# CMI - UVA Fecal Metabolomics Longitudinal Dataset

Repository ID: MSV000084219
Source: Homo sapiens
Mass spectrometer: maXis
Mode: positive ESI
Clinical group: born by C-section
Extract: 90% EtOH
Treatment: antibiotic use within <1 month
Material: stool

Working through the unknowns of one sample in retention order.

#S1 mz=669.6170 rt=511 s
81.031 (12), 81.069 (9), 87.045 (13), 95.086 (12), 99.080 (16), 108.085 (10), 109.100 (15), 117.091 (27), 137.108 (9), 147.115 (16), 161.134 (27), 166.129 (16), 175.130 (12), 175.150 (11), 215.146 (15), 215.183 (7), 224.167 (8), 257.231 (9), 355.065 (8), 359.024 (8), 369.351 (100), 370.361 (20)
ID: Likely formula C45H80O3 ([M+H]+, ion C45H81O3+). Class: Steroids and steroid derivatives.
Peaks:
  370.361 = C27H46+•
  369.351 = C27H45+
  117.091 = C6H13O2+
  99.080 = C6H11O+
  95.086 = C7H11+
  87.045 = C4H7O2+
  81.069 = C6H9+
Possible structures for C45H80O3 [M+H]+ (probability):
  0.38 CCCCCCC(O)CCCCCCCCCCC(=O)OC1CCC2(C)C(=CCC3C2CCC2(C)C(C(C)CCCC(C)C)CCC32)C1
  0.10 CC(C)CCCC(C)C1CCC2C3CC=C4CC(OC(=O)CCCCCCCCCCCCCCCCCO)CCC4(C)C3CCC12C
  0.09 CCCCCCCCCCCCCCCCCOC(=O)OC1CCC2(C)C(=CCC3C2CCC2(C)C(C(C)CCCC(C)C)CCC32)C1
  0.43 other

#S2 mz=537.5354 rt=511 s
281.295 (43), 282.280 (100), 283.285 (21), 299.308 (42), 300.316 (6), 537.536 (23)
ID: Tentatively N-[2-(hexadecanoylamino)ethyl]hexadecanamide, CCCCCCCCCCCCCCCC(=O)NCCNC(=O)CCCCCCCCCCCCCCC or a related isomer (C34H68N2O2, [M+H]+). Class: Fatty Acyls. This scan alone may not settle the call.
Peaks:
  537.536 = C34H69N2O2+ (precursor)
  282.280 = C18H36NO+
  281.295 = C18H37N2+
Possible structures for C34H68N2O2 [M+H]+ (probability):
  0.62 N-[2-(hexadecanoylamino)ethyl]hexadecanamide, CCCCCCCCCCCCCCCC(=O)NCCNC(=O)CCCCCCCCCCCCCCC
  0.38 other

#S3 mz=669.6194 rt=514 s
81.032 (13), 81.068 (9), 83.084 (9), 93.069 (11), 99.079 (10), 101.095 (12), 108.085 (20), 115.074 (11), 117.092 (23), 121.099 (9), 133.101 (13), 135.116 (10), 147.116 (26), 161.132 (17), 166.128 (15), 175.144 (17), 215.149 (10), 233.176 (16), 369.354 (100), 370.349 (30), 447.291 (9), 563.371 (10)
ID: Tentative composition C45H81O3+. This scan alone may not settle the call.

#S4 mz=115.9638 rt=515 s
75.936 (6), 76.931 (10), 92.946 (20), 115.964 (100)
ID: Likely inorganic or metal-containing ion. This scan alone may not settle the call.

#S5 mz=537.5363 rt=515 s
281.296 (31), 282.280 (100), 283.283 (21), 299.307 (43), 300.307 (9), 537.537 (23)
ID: Tentatively N-[2-(hexadecanoylamino)ethyl]hexadecanamide, CCCCCCCCCCCCCCCC(=O)NCCNC(=O)CCCCCCCCCCCCCCC or a related isomer (C34H68N2O2, [M+H]+). Class: Fatty Acyls.
Peaks:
  537.537 = C34H69N2O2+ (precursor)
  299.307 = C18H39N2O+
  282.280 = C18H36NO+
  281.296 = C18H37N2+
Possible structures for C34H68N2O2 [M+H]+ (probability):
  0.68 N-[2-(hexadecanoylamino)ethyl]hexadecanamide, CCCCCCCCCCCCCCCC(=O)NCCNC(=O)CCCCCCCCCCCCCCC
  0.32 other

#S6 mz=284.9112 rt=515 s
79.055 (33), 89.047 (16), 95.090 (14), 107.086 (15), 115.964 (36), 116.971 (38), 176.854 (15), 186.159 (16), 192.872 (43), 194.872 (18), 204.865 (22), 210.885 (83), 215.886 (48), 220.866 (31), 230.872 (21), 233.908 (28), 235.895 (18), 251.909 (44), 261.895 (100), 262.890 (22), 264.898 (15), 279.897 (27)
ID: Likely inorganic or metal-containing ion. This scan alone may not settle the call.

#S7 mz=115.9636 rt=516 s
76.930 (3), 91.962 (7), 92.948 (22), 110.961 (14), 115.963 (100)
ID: Likely inorganic or metal-containing ion. This scan alone may not settle the call.

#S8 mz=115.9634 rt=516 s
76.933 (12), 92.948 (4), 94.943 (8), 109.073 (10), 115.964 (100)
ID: Likely inorganic or metal-containing ion. This scan alone may not settle the call.

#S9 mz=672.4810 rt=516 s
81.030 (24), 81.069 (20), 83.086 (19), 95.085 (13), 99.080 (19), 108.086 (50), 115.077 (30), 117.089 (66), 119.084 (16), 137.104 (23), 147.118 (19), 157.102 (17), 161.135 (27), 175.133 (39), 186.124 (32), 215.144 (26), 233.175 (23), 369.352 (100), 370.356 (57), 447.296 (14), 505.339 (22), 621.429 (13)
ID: Fragments with one fitting formula: 157.102 C12H13+, 147.118 C11H15+, 95.085 C7H11+, 83.086 C6H11+, 81.069 C6H9+.

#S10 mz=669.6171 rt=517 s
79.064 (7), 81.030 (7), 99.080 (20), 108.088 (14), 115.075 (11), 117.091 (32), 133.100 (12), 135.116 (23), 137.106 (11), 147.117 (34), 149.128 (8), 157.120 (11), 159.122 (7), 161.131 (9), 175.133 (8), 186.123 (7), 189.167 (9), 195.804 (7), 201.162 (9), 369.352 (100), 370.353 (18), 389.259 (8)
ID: Tentative composition C45H81O3+. Class: Steroids and steroid derivatives.
Peaks:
  369.352 = C27H45+
  175.133 = C9H19O3+
  161.131 = C12H17+
  147.117 = C11H15+
  135.116 = C10H15+
  133.100 = C10H13+
  117.091 = C6H13O2+
  115.075 = C6H11O2+
  99.080 = C6H11O+
Possible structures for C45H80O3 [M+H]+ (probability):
  0.38 CCCCCCC(O)CCCCCCCCCCC(=O)OC1CCC2(C)C(=CCC3C2CCC2(C)C(C(C)CCCC(C)C)CCC32)C1
  0.05 CCCCCCCCCCCCCCCCCOC(=O)OC1CCC2(C)C(=CCC3C2CCC2(C)C(C(C)CCCC(C)C)CCC32)C1
  0.03 CC(C)CCCC(C)C1CCC2C3CC=C4CC(OC(=O)CCCCCCCCCCCCCCCCCO)CCC4(C)C3CCC12C
  0.54 other

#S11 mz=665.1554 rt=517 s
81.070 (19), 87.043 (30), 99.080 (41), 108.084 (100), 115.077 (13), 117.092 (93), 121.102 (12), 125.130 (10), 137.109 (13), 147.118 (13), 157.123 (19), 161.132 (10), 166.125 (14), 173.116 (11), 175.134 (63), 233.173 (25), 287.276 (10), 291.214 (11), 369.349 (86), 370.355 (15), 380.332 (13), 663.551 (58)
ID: Fragments with one fitting formula: 161.132 C12H17+, 157.123 C9H17O2+, 147.118 C11H15+, 117.092 C6H13O2+, 87.043 C4H7O2+, 81.070 C6H9+.

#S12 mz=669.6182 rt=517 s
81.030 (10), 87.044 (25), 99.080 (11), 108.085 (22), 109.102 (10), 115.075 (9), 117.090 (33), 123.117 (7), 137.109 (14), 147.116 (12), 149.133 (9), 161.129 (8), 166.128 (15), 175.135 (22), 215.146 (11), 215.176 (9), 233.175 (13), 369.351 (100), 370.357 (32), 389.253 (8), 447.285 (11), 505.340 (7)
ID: Tentative composition C45H81O3+.

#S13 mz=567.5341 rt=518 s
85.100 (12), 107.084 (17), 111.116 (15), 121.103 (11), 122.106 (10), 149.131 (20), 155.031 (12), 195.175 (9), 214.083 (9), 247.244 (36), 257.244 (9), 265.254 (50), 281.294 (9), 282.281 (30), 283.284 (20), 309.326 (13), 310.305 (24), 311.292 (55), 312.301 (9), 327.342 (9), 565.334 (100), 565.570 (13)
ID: Composition C36H71O4+; not identified further. This scan alone may not settle the call.

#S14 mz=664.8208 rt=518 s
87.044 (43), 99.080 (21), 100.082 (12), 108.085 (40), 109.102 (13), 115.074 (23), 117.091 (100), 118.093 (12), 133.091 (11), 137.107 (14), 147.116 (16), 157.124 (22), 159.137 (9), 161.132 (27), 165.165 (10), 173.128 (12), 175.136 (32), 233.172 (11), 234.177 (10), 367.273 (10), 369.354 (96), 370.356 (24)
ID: Fragments with one fitting formula: 165.165 C12H21+, 161.132 C12H17+, 147.116 C11H15+, 137.107 C8H13N2+, 117.091 C6H13O2+, 109.102 C8H13+, 87.044 C4H7O2+.

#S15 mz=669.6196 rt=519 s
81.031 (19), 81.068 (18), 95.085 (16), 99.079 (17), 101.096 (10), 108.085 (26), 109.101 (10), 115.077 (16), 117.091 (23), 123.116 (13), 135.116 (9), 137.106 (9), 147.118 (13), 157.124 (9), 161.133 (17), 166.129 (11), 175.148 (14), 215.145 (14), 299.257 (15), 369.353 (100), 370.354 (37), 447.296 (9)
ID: Tentatively CCCCCCC(O)CCCCCCCCCCC(=O)OC1CCC2(C)C(=CCC3C2CCC2(C)C(C(C)CCCC(C)C)CCC32)C1 or a related isomer (C45H80O3, [M+H]+). Class: Steroids and steroid derivatives.
Peaks:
  369.353 = C27H45+
  299.257 = C18H35O3+
  175.148 = C13H19+
  161.133 = C12H17+
  147.118 = C11H15+
  135.116 = C10H15+
  123.116 = C9H15+
  117.091 = C6H13O2+
  109.101 = C8H13+
  101.096 = C6H13O+
  99.079 = C6H11O+
  95.085 = C7H11+
Possible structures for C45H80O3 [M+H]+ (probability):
  0.08 CCCCCCC(O)CCCCCCCCCCC(=O)OC1CCC2(C)C(=CCC3C2CCC2(C)C(C(C)CCCC(C)C)CCC32)C1
  0.08 CC(C)CCCC(C)C1CCC2C3CC=C4CC(OC(=O)CCCCCCCCCCCCCCCCCO)CCC4(C)C3CCC12C
  0.84 other

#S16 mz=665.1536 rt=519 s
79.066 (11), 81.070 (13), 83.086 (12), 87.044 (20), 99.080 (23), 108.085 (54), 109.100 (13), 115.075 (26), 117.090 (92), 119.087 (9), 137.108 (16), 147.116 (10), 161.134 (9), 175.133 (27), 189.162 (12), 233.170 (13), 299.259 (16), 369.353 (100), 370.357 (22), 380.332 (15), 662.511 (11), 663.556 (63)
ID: Fragments with one fitting formula: 147.116 C11H15+, 137.108 C8H13N2+, 87.044 C4H7O2+, 83.086 C6H11+, 81.070 C6H9+.

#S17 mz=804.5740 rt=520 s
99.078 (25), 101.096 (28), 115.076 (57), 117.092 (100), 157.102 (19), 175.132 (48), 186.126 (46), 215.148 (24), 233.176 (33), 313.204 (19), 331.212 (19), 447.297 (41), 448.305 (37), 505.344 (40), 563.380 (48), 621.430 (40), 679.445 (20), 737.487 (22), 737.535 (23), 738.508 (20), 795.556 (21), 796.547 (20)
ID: Fragments with one fitting formula: 157.102 C12H13+, 115.076 C6H11O2+.

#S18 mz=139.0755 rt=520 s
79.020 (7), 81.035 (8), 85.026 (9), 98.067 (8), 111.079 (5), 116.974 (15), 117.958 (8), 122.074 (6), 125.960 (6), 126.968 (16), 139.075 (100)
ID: Composition C8H11O2+; not identified further. This scan alone may not settle the call.

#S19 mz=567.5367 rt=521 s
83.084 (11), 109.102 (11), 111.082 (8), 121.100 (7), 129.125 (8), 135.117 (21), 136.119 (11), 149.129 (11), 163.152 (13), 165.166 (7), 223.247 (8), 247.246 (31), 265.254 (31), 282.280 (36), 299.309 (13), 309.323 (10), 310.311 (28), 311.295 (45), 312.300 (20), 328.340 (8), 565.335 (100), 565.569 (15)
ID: Tentative composition C36H71O4+. Some main peaks are unassigned, so the spectrum may be mixed.

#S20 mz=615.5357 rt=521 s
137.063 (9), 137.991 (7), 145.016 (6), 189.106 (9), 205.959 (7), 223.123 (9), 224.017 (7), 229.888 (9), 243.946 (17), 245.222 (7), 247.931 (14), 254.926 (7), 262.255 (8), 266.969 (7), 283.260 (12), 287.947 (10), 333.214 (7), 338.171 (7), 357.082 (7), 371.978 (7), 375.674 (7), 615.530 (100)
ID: Composition C38H72NaO4+; not identified further. This ion alone may not settle the call.

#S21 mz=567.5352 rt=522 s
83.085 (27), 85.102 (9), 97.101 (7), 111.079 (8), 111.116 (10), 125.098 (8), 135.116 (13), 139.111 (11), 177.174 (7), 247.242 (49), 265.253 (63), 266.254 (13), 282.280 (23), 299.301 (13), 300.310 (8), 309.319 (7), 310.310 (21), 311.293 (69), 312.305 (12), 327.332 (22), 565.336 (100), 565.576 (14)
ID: Composition C36H71O4+; not identified further. Class: Fatty Acyls.
Peaks:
  311.293 = C20H39O2+
  265.253 = C18H33O+
  247.242 = C18H31+
  135.116 = C10H15+
  111.116 = C8H15+
  97.101 = C7H13+
  85.102 = C6H13+
  83.085 = C6H11+

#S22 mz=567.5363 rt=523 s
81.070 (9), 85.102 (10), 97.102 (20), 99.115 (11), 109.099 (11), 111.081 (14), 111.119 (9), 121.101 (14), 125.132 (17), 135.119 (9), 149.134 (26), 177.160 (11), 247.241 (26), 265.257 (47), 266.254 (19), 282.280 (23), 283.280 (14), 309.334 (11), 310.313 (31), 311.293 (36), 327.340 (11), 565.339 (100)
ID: Tentative composition C36H71O4+. This scan alone may not settle the call. Some main peaks are unassigned, so the spectrum may be mixed.
